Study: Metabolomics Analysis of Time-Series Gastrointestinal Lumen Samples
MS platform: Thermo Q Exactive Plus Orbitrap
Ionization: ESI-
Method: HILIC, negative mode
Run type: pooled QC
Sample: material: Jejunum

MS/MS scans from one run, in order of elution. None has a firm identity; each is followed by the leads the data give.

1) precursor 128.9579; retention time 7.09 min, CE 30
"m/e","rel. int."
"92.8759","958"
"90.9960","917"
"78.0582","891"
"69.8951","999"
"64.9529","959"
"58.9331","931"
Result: Reads as inorganic or metal-containing ion. (p = 0.65)

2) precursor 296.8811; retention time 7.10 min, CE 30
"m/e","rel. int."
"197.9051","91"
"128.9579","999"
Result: Reads as inorganic or metal-containing ion. (p = 0.65)

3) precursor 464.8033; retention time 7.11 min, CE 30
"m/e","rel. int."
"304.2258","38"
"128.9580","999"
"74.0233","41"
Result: Reads as inorganic or metal-containing ion. (p = 0.65)

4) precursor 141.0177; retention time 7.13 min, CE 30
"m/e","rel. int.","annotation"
"141.0190","999","precursor"
"78.9996","122",""
"69.0330","789","C4H5O- (loss of C2O3)"
"57.9186","125",""
Result: Ion formula probably C6H5O4-. A better scan would help confirm this. (p = 0.86).
Chance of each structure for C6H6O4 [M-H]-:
28% 2-Hydroxymuconate semialdehyde, O=C(O)C(=O)C=CC=CO
3% 2-methyl-1,3-dioxepine-4,7-dione, CC1OC(=O)C=CC(=O)O1
3% 3-(hydroxymethyl)-4-methylfuran-2,5-dione, CC1=C(CO)C(=O)OC1=O
3% O=CC=C(C=O)CC(=O)O (in silico)
63% something else

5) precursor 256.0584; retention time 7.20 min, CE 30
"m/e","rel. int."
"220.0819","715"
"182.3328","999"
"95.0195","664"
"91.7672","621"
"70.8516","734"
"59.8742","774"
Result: The ion is C8H15ClNO6-. A better scan would help confirm this. Much of the strong signal is not assigned to this ion.

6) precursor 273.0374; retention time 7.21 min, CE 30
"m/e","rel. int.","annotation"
"268.2647","35",""
"237.0605","744","C8H13O8- (loss of HCl)"
"141.0177","999","C6H5O4- (loss of C2H9ClO4)"
"99.0074","234","C4H3O3- (loss of C4H11ClO5)"
"97.0279","387","C5H5O2- (loss of C3H9ClO6)"
"69.0330","313","C4H5O-"
"59.0119","31",""
Result: Ion formula probably C8H14ClO8-. (p = 0.60).
Chance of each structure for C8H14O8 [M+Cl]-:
21% O=C1OC(C(O)C(O)C(O)CO)C(O)C1O
11% O=C(O)C(=O)CC(O)C(O)C(O)C(O)CO
5% 3,4,5-trihydroxy-6-(1,2,3-trihydroxypropyl)oxan-2-one, O=C1OC(C(O)C(O)CO)C(O)C(O)C1O
4% 3-Deoxy-manno-oct-2-ulosonic acid, O=C(O)C1(O)CC(O)C(O)C(C(O)CO)O1
3% O=C(O)C1(O)CC(O)C(C(O)C(O)CO)O1
56% something else

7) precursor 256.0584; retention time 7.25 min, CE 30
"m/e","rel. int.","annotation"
"256.0586","620","precursor"
"219.8448","999",""
"201.0039","667",""
"118.9135","466",""
"113.8997","451",""
"101.0228","535","C4H5O3- (loss of C4H10ClNO3)"
"100.0389","801","C4H6NO2- (loss of C4H9ClO4)"
"59.0122","707","C2H3O2- (loss of C6H12ClNO4)"
Result: Ion formula probably C8H15ClNO6-. (p = 0.62)

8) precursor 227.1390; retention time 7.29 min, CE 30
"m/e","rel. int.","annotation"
"227.1389","999","precursor"
"183.1492","95","C10H19N2O- (loss of CO2)"
"173.0079","13",""
"142.9974","13",""
"130.0857","18","C6H12NO2- (loss of C5H7NO)"
"129.0180","21",""
"114.0544","427","C5H8NO2- (loss of C6H11NO)"
"112.9866","83",""
"112.0752","45","C6H10NO- (loss of C5H9NO2)"
"111.0072","44","C5H3O3- (loss of C6H16N2)"
"99.0070","70","C4H3O3- (loss of C7H16N2)"
"96.0436","26","C5H6NO- (loss of C6H13NO2)"
"82.0648","91","C5H8N- (loss of C6H11NO3)"
Result: Likely Leucylproline, CC(C)CC(N)C(=O)N1CCCC1C(=O)O or a close isomer (C11H20N2O3, [M-H]-). Class: Carboxylic acids and derivatives. (p = 0.72).
Chance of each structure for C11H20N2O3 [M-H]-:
72% Leucylproline, CC(C)CC(N)C(=O)N1CCCC1C(=O)O
8% H-Ile-Pro-OH, CCC(C)C(N)C(=O)N1CCCC1C(=O)O
20% something else
